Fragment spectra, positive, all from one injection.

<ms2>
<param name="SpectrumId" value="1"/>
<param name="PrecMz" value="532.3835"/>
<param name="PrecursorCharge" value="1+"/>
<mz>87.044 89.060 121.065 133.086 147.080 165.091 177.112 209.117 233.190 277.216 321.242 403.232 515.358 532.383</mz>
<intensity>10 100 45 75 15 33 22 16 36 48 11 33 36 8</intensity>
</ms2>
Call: Likely CC(C)(C)CC(C)(C)c1ccc(OCCOCCOCCOCCOCCOCCOCCO)cc1 (C28H50O8, [M+NH4]+). Class: Benzene and substituted derivatives. Eluted at 10.4 min.
Peak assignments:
- 87.044 = C4H7O2+
- 121.065 = C8H9O+
- 147.080 = C10H11O+
- 165.091 = C10H13O2+
- 209.117 = C12H17O3+
- 233.190 = C16H25O+ from *CCOc1ccc(C(C)(C)CC(C)(C)C)cc1
- 277.216 = C18H29O2+ from *CCOCCOc1ccc(C(C)(C)CC(C)(C)C)cc1
- 403.232 = C20H35O8+ from *c1ccc(OCCOCCOCCOCCOCCOCCOCCO)cc1
- 515.358 = C28H51O8+ loss of NH3
- 532.383 = C28H54NO8+ precursor
Candidates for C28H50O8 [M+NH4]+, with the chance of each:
- CC(C)(C)CC(C)(C)c1ccc(OCCOCCOCCOCCOCCOCCOCCO)cc1 (78%)
- not listed (22%)

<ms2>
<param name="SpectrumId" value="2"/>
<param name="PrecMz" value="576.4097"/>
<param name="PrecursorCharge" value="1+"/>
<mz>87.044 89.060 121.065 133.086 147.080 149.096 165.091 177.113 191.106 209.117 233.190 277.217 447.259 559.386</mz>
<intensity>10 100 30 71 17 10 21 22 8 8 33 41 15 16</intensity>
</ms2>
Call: [M+NH4]+ of C30H54O9; best candidate, uncertain: Anapoe-X-114, CC(C)(C)CC(C)(C)c1ccc(OCCOCCOCCOCCOCCOCCOCCOCCO)cc1. Eluted at 10.4 min.
Peak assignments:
- 87.044 = C4H7O2+
- 89.060 = C4H9O2+
- 121.065 = C8H9O+
- 133.086 = C6H13O3+
- 147.080 = C10H11O+
- 149.096 = C10H13O+
- 165.091 = C10H13O2+
- 177.113 = C8H17O4+
- 191.106 = C12H15O2+
- 209.117 = C12H17O3+
- 233.190 = C16H25O+
- 277.217 = C18H29O2+
- 447.259 = C22H39O9+
Candidates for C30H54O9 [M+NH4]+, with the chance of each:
- Anapoe-X-114, CC(C)(C)CC(C)(C)c1ccc(OCCOCCOCCOCCOCCOCCOCCOCCO)cc1 (51%)
- CCCCCCCCc1ccc(OCCOCCOCCOCCOCCOCCOCCOCCO)cc1 (11%)
- not listed (38%)

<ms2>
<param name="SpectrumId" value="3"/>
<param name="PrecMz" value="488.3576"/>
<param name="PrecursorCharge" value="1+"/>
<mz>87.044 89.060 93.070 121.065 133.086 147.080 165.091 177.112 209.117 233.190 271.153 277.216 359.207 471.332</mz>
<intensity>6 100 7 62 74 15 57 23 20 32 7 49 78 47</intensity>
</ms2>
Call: Likely CC(C)(C)CC(C)(C)c1ccc(OCCOCCOCCOCCOCCOCCO)cc1 (C26H46O7, [M+NH4]+). Class: Benzene and substituted derivatives. Eluted at 10.4 min.
Peak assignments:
- 87.044 = C4H7O2+
- 93.070 = C7H9+
- 121.065 = C8H9O+
- 147.080 = C10H11O+
- 165.091 = C10H13O2+
- 209.117 = C12H17O3+
- 233.190 = C16H25O+ from *CCOc1ccc(C(C)(C)CC(C)(C)C)cc1
- 271.153 = C14H23O5+
- 359.207 = C18H31O7+ from *c1ccc(OCCOCCOCCOCCOCCOCCO)cc1
- 471.332 = C26H47O7+ loss of NH3
Candidates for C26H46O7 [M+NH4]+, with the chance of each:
- CC(C)(C)CC(C)(C)c1ccc(OCCOCCOCCOCCOCCOCCO)cc1 (78%)
- not listed (22%)

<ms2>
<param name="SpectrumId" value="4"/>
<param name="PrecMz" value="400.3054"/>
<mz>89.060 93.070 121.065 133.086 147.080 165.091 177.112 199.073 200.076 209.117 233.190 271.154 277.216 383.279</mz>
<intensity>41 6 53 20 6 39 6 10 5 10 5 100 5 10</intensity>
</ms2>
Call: [M+NH4]+ of C22H38O5; a weak lead is Triton X-45(n=4), CC(C)(C)CC(C)(C)c1ccc(OCCOCCOCCOCCO)cc1 or something close to it. Eluted at 10.5 min.
Peak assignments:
- 93.070 = C7H9+
- 121.065 = C8H9O+
- 147.080 = C10H11O+
- 165.091 = C10H13O2+
- 209.117 = C12H17O3+
- 271.154 = C14H23O5+
- 383.279 = C22H39O5+ loss of NH3
Candidates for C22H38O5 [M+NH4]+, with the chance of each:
- Triton X-45(n=4), CC(C)(C)CC(C)(C)c1ccc(OCCOCCOCCOCCO)cc1 (35%)
- not listed (65%)

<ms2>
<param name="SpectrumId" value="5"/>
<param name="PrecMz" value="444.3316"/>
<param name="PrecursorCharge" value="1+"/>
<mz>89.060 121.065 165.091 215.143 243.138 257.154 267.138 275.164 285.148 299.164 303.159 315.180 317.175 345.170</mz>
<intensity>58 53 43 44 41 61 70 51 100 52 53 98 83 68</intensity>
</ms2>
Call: The ion is C24H46NO6+. This scan alone may not settle the call. Some main peaks are unassigned, so the spectrum may be mixed. Eluted at 10.5 min.

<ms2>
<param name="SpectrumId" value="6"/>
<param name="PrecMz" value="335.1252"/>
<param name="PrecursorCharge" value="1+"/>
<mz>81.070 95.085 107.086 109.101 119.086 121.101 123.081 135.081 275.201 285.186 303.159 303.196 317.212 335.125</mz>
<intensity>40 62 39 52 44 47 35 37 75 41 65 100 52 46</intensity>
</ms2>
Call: The ion is C19H20NaO4+. This ion alone may not settle the call. Eluted at 10.6 min.
Peak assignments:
- 81.070 = C6H9+
- 95.085 = C7H11+
- 107.086 = C8H11+
- 109.101 = C8H13+
- 119.086 = C9H11+
- 121.101 = C9H13+
- 123.081 = C8H11O+
- 135.081 = C9H11O+
- 335.125 = C19H20NaO4+ precursor

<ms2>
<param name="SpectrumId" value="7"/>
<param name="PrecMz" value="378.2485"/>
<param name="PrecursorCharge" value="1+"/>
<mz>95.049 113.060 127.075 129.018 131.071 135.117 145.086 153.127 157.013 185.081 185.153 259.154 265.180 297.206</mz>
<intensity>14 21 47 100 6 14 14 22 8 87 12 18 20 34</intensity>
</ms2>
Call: [M+NH4]+ of C18H32O7; a weak lead is Tributyl citrate, CCCCOC(=O)CC(O)(CC(=O)OCCCC)C(=O)OCCCC or something close to it. Eluted at 10.6 min.
Peak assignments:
- 95.049 = C6H7O+
- 113.060 = C6H9O2+
- 127.075 = C7H11O2+
- 129.018 = C5H5O4+
- 131.071 = C6H11O3+
- 135.117 = C10H15+
- 145.086 = C7H13O3+
- 153.127 = C10H17O+
- 157.013 = C6H5O5+
- 185.081 = C9H13O4+
- 185.153 = C11H21O2+
- 259.154 = C13H23O5+
- 265.180 = C16H25O3+
- 297.206 = C17H29O4+ loss of CH7NO3

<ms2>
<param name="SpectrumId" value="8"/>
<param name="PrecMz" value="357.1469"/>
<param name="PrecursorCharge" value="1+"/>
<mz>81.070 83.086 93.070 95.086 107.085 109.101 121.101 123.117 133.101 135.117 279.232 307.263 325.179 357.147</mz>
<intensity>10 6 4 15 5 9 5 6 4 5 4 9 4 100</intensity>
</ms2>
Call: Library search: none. No confident formula. Fragments with one fitting formula: 135.117 C10H15+, 133.101 C10H13+, 123.117 C9H15+, 121.101 C9H13+, 109.101 C8H13+, 107.085 C8H11+, 95.086 C7H11+, 93.070 C7H9+, 83.086 C6H11+, 81.070 C6H9+. Eluted at 10.6 min.

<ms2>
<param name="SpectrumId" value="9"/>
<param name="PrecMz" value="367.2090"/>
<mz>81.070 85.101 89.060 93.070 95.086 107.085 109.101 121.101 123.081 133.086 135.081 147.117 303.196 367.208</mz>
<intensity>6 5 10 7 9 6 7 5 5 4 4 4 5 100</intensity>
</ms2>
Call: Tentative composition C18H32NaO6+. This ion alone may not settle the call. Eluted at 10.6 min.
Peak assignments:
- 81.070 = C6H9+
- 85.101 = C6H13+
- 89.060 = C4H9O2+
- 93.070 = C7H9+
- 95.086 = C7H11+
- 107.085 = C8H11+
- 109.101 = C8H13+
- 121.101 = C9H13+
- 123.081 = C8H11O+
- 133.086 = C6H13O3+
- 135.081 = C9H11O+
- 147.117 = C11H15+
- 367.208 = C18H32NaO6+ precursor

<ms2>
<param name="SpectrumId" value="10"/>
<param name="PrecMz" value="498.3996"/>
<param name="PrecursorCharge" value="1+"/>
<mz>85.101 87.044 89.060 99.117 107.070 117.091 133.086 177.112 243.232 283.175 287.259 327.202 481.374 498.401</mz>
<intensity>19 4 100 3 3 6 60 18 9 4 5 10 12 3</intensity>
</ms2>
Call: [M+NH4]+ of C25H52O8; a weak lead is CCCCCCCCCCCOCCOCCOCCOCCOCCOCCOCCO or something close to it. Class: Organooxygen compounds. Eluted at 10.6 min.
Peak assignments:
- 85.101 = C6H13+
- 87.044 = C4H7O2+
- 89.060 = C4H9O2+
- 117.091 = C6H13O2+
- 133.086 = C6H13O3+
- 177.112 = C8H17O4+
- 243.232 = C15H31O2+
- 481.374 = C25H53O8+ loss of NH3
- 498.401 = C25H56NO8+ precursor
Candidates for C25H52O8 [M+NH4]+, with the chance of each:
- CCCCCCCCCCCOCCOCCOCCOCCOCCOCCOCCO (55%)
- not listed (45%)

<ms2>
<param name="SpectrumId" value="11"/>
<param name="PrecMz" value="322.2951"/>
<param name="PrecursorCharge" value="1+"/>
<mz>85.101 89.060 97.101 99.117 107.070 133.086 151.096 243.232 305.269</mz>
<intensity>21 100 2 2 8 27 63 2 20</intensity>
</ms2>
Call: [M+NH4]+ of C17H36O4; a weak lead is 2-[2-(2-undecoxyethoxy)ethoxy]ethanol, CCCCCCCCCCCOCCOCCOCCO or something close to it. Eluted at 10.7 min.
Peak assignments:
- 85.101 = C6H13+
- 107.070 = C4H11O3+
- 151.096 = C6H15O4+
- 305.269 = C17H37O4+ loss of NH3
Candidates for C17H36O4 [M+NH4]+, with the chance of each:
- 2-[2-(2-undecoxyethoxy)ethoxy]ethanol, CCCCCCCCCCCOCCOCCOCCO (69%)
- 2-[2-[2-(9-methyldecoxy)ethoxy]ethoxy]ethanol, CC(C)CCCCCCCCOCCOCCOCCO (7%)
- not listed (24%)

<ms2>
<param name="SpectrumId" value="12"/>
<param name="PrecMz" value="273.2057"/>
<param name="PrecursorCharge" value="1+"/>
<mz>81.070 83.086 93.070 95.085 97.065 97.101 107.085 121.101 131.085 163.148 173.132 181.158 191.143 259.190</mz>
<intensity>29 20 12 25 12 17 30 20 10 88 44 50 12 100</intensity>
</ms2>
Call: C15H29O4+; most likely C15H28O4 as [M+H]+. No structure assigned. Class: Fatty Acyls. Eluted at 10.7 min.
Peak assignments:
- 81.070 = C6H9+
- 83.086 = C6H11+
- 93.070 = C7H9+
- 95.085 = C7H11+
- 97.065 = C6H9O+
- 97.101 = C7H13+
- 107.085 = C8H11+
- 121.101 = C9H13+
- 131.085 = C10H11+
- 163.148 = C12H19+
- 173.132 = C13H17+
- 181.158 = C12H21O+ loss of C3H8O3
- 191.143 = C13H19O+ loss of C2H10O3
- 259.190 = C14H27O4+ loss of CH2
Candidates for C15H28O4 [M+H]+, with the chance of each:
- Dimethyl brassylate, COC(=O)CCCCCCCCCCCC(=O)OC (15%)
- not listed (85%)

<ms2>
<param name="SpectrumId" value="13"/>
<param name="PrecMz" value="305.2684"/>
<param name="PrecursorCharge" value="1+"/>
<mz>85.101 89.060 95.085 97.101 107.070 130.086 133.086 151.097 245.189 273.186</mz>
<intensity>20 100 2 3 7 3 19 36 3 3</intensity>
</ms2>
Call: [M+H]+ of C17H36O4; probably 2-[2-(2-undecoxyethoxy)ethoxy]ethanol, CCCCCCCCCCCOCCOCCOCCO or a near isomer. Class: Organooxygen compounds. Eluted at 10.7 min.
Peak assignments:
- 85.101 = C6H13+
- 107.070 = C4H11O3+
- 151.097 = C6H15O4+
Candidates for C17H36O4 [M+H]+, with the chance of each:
- 2-[2-(2-undecoxyethoxy)ethoxy]ethanol, CCCCCCCCCCCOCCOCCOCCO (71%)
- 2-[2-[2-(8-methyldecoxy)ethoxy]ethoxy]ethanol, CCC(C)CCCCCCCOCCOCCOCCO (3%)
- not listed (26%)

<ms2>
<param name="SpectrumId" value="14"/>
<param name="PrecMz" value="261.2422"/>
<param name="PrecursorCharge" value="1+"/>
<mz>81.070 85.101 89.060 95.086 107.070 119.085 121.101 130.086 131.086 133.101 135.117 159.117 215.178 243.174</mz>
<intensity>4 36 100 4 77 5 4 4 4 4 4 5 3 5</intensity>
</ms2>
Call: [M+H]+ of C15H32O3; a weak lead is 2-(2-undecoxyethoxy)ethanol, CCCCCCCCCCCOCCOCCO or something close to it. Eluted at 10.7 min.
Peak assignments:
- 85.101 = C6H13+
- 95.086 = C7H11+
- 107.070 = C4H11O3+
Candidates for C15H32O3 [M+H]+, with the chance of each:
- 2-(2-undecoxyethoxy)ethanol, CCCCCCCCCCCOCCOCCO (70%)
- not listed (30%)

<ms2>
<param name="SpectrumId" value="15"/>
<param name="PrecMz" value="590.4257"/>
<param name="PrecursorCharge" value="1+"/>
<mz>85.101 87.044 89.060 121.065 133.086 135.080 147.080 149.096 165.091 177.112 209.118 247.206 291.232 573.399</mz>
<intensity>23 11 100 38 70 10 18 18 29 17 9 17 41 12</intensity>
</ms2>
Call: [M+NH4]+ of C31H56O9; a weak lead is CCCCCCCCCc1ccc(OCCOCCOCCOCCOCCOCCOCCOCCO)cc1 or something close to it. Class: Phenol ethers. Eluted at 10.7 min.
Peak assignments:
- 85.101 = C6H13+
- 87.044 = C4H7O2+
- 121.065 = C8H9O+
- 135.080 = C9H11O+
- 147.080 = C10H11O+
- 149.096 = C10H13O+
- 165.091 = C10H13O2+
- 209.118 = C12H17O3+
- 247.206 = C17H27O+
- 291.232 = C19H31O2+
- 573.399 = C31H57O9+ loss of NH3
Candidates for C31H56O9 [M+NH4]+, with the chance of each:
- CCCCCCCCCc1ccc(OCCOCCOCCOCCOCCOCCOCCOCCO)cc1 (30%)
- CCCCCCC(C)(C)c1ccc(OCCOCCOCCOCCOCCOCCOCCOCCO)cc1 (20%)
- not listed (50%)

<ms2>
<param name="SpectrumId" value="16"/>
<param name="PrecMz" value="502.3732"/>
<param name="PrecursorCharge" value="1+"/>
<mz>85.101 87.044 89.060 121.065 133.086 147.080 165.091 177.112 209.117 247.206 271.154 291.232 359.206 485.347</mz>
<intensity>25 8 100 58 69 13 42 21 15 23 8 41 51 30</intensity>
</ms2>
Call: [M+NH4]+ of C27H48O7; a weak lead is CCCCCCCCCc1ccc(OCCOCCOCCOCCOCCOCCO)cc1 or something close to it. Eluted at 10.7 min.
Peak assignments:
- 85.101 = C6H13+
- 87.044 = C4H7O2+
- 121.065 = C8H9O+
- 147.080 = C10H11O+
- 165.091 = C10H13O2+
- 209.117 = C12H17O3+
- 247.206 = C17H27O+
- 271.154 = C14H23O5+
- 359.206 = C18H31O7+
- 485.347 = C27H49O7+ loss of NH3
Candidates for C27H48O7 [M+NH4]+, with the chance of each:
- CCCCCCC(C)(C)c1ccc(OCCOCCOCCOCCOCCOCCO)cc1 (21%)
- CCCCCCCCCc1ccc(OCCOCCOCCOCCOCCOCCO)cc1 (14%)
- not listed (65%)

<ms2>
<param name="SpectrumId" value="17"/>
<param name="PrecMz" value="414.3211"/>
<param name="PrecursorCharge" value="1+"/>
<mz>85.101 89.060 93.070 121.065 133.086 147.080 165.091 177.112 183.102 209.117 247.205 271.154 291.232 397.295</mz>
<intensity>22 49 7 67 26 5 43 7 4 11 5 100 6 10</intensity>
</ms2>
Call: C23H44NO5+; most likely C23H40O5 as [M+NH4]+. No structure assigned. Eluted at 10.7 min.
Peak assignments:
- 85.101 = C6H13+
- 93.070 = C7H9+
- 121.065 = C8H9O+
- 147.080 = C10H11O+
- 165.091 = C10H13O2+
- 183.102 = C10H15O3+
- 209.117 = C12H17O3+
- 271.154 = C14H23O5+
- 397.295 = C23H41O5+ loss of NH3
Candidates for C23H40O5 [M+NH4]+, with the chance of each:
- CCCCCCC(C)(C)c1ccc(OCCOCCOCCOCCO)cc1 (30%)
- not listed (70%)

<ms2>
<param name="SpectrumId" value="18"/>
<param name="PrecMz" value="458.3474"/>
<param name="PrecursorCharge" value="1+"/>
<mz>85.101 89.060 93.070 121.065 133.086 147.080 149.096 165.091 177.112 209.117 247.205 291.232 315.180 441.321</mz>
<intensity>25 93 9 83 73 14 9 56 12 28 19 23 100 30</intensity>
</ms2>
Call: [M+NH4]+ of C25H44O6; a weak lead is CCCCCCCCCc1ccc(OCCOCCOCCOCCOCCO)cc1 or something close to it. Class: Benzene and substituted derivatives. Eluted at 10.8 min.
Peak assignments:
- 85.101 = C6H13+
- 93.070 = C7H9+
- 121.065 = C8H9O+
- 147.080 = C10H11O+
- 149.096 = C10H13O+
- 165.091 = C10H13O2+
- 209.117 = C12H17O3+
- 247.205 = C17H27O+
- 315.180 = C16H27O6+
- 441.321 = C25H45O6+ loss of NH3
Candidates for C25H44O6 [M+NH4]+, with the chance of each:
- CCCCCCC(C)(C)c1ccc(OCCOCCOCCOCCOCCO)cc1 (28%)
- CCCCCCCCCc1ccc(OCCOCCOCCOCCOCCO)cc1 (14%)
- not listed (58%)

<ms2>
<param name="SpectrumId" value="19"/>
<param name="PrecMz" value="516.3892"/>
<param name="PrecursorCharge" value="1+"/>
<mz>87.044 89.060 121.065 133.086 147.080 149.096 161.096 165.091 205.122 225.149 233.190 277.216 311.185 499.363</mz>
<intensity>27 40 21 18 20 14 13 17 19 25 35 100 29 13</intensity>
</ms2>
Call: C28H54NO7+; most likely C28H50O7 as [M+NH4]+. No structure assigned. Eluted at 10.8 min.
Peak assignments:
- 87.044 = C4H7O2+
- 121.065 = C8H9O+
- 147.080 = C10H11O+
- 149.096 = C10H13O+
- 161.096 = C11H13O+
- 165.091 = C10H13O2+
- 205.122 = C13H17O2+
- 225.149 = C13H21O3+
- 233.190 = C16H25O+
- 277.216 = C18H29O2+
- 499.363 = C28H51O7+ loss of NH3
Candidates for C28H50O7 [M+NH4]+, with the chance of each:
- CCOCCOCCOCCOCCOCCOCCOc1ccc(C(C)(C)CC(C)(C)C)cc1 (in silico) (7%)
- CCCCCCCCCCc1ccc(OCCOCCOCCOCCOCCOCCO)cc1 (4%)
- not listed (89%)

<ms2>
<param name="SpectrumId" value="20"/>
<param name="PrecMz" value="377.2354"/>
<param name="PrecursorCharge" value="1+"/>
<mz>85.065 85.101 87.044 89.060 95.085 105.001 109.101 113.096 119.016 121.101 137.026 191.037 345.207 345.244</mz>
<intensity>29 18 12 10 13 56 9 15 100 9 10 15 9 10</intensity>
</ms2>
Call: C19H37O5S+; most likely C19H36O5S as [M+H]+. No structure assigned. Class: Carboxylic acids and derivatives. This scan alone may not settle the call. Eluted at 10.8 min.
Peak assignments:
- 85.065 = C5H9O+
- 85.101 = C6H13+
- 87.044 = C4H7O2+
- 95.085 = C7H11+
- 105.001 = C3H5O2S+
- 109.101 = C8H13+
- 113.096 = C7H13O+
- 119.016 = C4H7O2S+
- 121.101 = C9H13+
- 137.026 = C4H9O3S+
- 191.037 = C7H11O4S+

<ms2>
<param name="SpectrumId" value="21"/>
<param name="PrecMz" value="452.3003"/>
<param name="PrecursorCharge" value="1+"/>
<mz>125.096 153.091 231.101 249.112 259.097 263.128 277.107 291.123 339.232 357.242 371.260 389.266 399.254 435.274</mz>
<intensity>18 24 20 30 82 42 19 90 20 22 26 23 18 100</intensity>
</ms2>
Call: C25H42NO6+; most likely C25H38O6 as [M+NH4]+. No structure assigned. Eluted at 10.9 min.
Peak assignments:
- 125.096 = C8H13O+
- 153.091 = C9H13O2+
- 231.101 = C14H15O3+
- 249.112 = C14H17O4+
- 263.128 = C15H19O4+
- 339.232 = C23H31O2+
- 357.242 = C23H33O3+ loss of C2H9NO3
- 399.254 = C25H35O4+ loss of 2 H2O + NH3
- 435.274 = C25H39O6+ loss of NH3

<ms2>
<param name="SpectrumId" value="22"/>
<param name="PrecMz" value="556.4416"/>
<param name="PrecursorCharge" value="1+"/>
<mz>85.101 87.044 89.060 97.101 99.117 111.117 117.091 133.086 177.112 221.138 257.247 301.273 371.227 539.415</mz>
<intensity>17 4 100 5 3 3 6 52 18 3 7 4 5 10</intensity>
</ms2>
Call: [M+NH4]+ of C28H58O9; a weak lead is Octaethylene glycol monododecyl ether, CCCCCCCCCCCCOCCOCCOCCOCCOCCOCCOCCOCCO or something close to it. Class: Organooxygen compounds. Eluted at 10.9 min.
Peak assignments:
- 85.101 = C6H13+
- 87.044 = C4H7O2+
- 89.060 = C4H9O2+
- 97.101 = C7H13+
- 117.091 = C6H13O2+
- 133.086 = C6H13O3+
- 177.112 = C8H17O4+
- 257.247 = C16H33O2+
- 301.273 = C18H37O3+
- 371.227 = C16H35O9+
- 539.415 = C28H59O9+ loss of NH3
Candidates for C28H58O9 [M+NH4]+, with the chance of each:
- Octaethylene glycol monododecyl ether, CCCCCCCCCCCCOCCOCCOCCOCCOCCOCCOCCOCCO (58%)
- not listed (42%)

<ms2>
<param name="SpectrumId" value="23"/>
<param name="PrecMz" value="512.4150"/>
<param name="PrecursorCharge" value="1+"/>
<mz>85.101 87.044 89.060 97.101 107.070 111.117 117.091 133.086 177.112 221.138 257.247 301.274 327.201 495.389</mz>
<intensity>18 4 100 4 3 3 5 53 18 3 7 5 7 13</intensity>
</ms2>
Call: [M+NH4]+ of C26H54O8; probably Dodecylheptaglycol, CCCCCCCCCCCCOCCOCCOCCOCCOCCOCCOCCO or a near isomer. Class: Organooxygen compounds. Eluted at 10.9 min.
Peak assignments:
- 85.101 = C6H13+
- 89.060 = C4H9O2+
- 97.101 = C7H13+
- 117.091 = C6H13O2+
- 133.086 = C6H13O3+
- 177.112 = C8H17O4+
- 257.247 = C16H33O2+
- 327.201 = C14H31O8+
- 495.389 = C26H55O8+ loss of NH3
Candidates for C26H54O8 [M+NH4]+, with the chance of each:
- Dodecylheptaglycol, CCCCCCCCCCCCOCCOCCOCCOCCOCCOCCOCCO (70%)
- not listed (30%)

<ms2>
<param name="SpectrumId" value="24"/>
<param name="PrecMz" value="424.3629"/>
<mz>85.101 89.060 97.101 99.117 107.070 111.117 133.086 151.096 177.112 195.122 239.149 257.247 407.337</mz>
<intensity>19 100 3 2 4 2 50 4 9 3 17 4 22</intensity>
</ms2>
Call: [M+NH4]+ of C22H46O6; probably Laureth-5, CCCCCCCCCCCCOCCOCCOCCOCCOCCO or a near isomer. Class: Organooxygen compounds. Eluted at 10.9 min.
Peak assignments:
- 85.101 = C6H13+
- 239.149 = C10H23O6+
- 407.337 = C22H47O6+ loss of NH3
Candidates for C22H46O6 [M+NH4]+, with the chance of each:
- Laureth-5, CCCCCCCCCCCCOCCOCCOCCOCCOCCO (82%)
- not listed (18%)

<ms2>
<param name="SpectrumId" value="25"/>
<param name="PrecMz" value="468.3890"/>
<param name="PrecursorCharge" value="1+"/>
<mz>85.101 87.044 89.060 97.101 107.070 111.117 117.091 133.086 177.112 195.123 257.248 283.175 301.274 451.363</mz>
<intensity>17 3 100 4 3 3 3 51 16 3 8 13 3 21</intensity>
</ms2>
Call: C24H54NO7+; most likely C24H50O7 as [M+NH4]+. No structure assigned. Class: Organooxygen compounds. Eluted at 10.9 min.
Peak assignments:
- 85.101 = C6H13+
- 97.101 = C7H13+
- 257.248 = C16H33O2+
- 283.175 = C12H27O7+
- 451.363 = C24H51O7+ loss of NH3
Candidates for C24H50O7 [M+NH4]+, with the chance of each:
- Hexaethylene glycol monododecyl ether, CCCCCCCCCCCCOCCOCCOCCOCCOCCOCCO (38%)
- CCCCCCCCCCC(C)OCCOCCOCCOCCOCCOCCO (in silico) (5%)
- not listed (57%)

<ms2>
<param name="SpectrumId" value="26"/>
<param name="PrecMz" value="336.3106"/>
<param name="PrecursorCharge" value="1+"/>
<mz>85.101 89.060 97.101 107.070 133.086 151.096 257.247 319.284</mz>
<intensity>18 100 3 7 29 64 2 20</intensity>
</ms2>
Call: [M+NH4]+ of C18H38O4; probably Triethylene Glycol Monododecyl Ether, CCCCCCCCCCCCOCCOCCOCCO or a near isomer. Class: Organooxygen compounds. Eluted at 10.9 min.
Peak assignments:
- 85.101 = C6H13+
- 107.070 = C4H11O3+
- 151.096 = C6H15O4+
- 319.284 = C18H39O4+ loss of NH3
Candidates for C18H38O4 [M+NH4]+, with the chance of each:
- Triethylene Glycol Monododecyl Ether, CCCCCCCCCCCCOCCOCCOCCO (72%)
- 2-[2-[2-(10-methylundecoxy)ethoxy]ethoxy]ethanol, CC(C)CCCCCCCCCOCCOCCOCCO (6%)
- 2-[2-[2-(3-methylundecoxy)ethoxy]ethoxy]ethanol, CCCCCCCCC(C)CCOCCOCCOCCO (5%)
- 2-[2-[2-(9-methylundecoxy)ethoxy]ethoxy]ethanol, CCC(C)CCCCCCCCOCCOCCOCCO (4%)
- 2-[2-[2-(5-methylundecoxy)ethoxy]ethoxy]ethanol, CCCCCCC(C)CCCCOCCOCCOCCO (3%)
- not listed (10%)

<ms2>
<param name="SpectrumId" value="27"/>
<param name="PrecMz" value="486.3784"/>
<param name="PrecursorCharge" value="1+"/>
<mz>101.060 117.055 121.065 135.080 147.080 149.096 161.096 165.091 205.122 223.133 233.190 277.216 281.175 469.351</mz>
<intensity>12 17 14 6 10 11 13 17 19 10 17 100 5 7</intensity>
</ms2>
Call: C27H52NO6+; most likely C27H48O6 as [M+NH4]+. No structure assigned. This scan alone may not settle the call. Eluted at 11.0 min.
Peak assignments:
- 101.060 = C5H9O2+
- 117.055 = C5H9O3+
- 121.065 = C8H9O+
- 135.080 = C9H11O+
- 147.080 = C10H11O+
- 149.096 = C10H13O+
- 161.096 = C11H13O+
- 165.091 = C10H13O2+
- 205.122 = C13H17O2+
- 223.133 = C13H19O3+
- 233.190 = C16H25O+

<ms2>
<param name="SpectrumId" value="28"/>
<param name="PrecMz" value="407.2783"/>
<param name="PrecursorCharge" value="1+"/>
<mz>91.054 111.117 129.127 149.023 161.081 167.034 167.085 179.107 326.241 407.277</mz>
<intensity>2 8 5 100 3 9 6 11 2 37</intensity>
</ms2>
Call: C24H39O5+; most likely C24H38O5 as [M+H]+. No structure assigned. Eluted at 11.0 min.
Peak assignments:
- 111.117 = C8H15+
- 129.127 = C8H17O+
- 149.023 = C8H5O3+
- 167.034 = C8H7O4+
- 167.085 = C13H11+
- 179.107 = C11H15O2+
- 407.277 = C24H39O5+ precursor

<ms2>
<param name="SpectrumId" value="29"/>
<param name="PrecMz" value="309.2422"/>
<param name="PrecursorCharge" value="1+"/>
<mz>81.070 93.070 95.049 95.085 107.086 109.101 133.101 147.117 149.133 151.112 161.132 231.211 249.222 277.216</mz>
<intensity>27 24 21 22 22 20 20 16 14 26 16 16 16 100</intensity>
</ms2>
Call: Probably FA 18:3;O methyl ester, C19H32O3, as [M+H]+. Eluted at 11.0 min.
Peak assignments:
- 81.070 = C6H9+
- 93.070 = C7H9+
- 95.049 = C6H7O+
- 95.085 = C7H11+
- 107.086 = C8H11+
- 109.101 = C8H13+
- 133.101 = C10H13+
- 147.117 = C11H15+
- 149.133 = C11H17+
- 151.112 = C10H15O+
- 161.132 = C12H17+
- 231.211 = C17H27+ loss of C2H6O3
- 249.222 = C17H29O+ loss of C2H4O2
- 277.216 = C18H29O2+ loss of CH4O

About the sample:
Source given for the study: environmental samples
Instrument: Q Exactive
Preparation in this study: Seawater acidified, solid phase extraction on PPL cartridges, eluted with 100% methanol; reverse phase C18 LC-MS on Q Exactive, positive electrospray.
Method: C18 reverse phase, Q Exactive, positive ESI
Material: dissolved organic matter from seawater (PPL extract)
Extract: solid phase extraction (PPL), methanol
Title: Lab ETNP 2017 and 2018
